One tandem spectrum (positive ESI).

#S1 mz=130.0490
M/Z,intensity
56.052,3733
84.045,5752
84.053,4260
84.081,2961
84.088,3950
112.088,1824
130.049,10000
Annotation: Likely formula C5H7NO3 ([M+H]+, ion C5H8NO3+). Eluted at 22 s.

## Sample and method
Organism or sample type: Homo sapiens
Run details: time: 3 months; treatment: aromatase inhibitor therapy; material: serum; clinical group: no significant arthralgia, stayed on therapy; method: positive mode
Project: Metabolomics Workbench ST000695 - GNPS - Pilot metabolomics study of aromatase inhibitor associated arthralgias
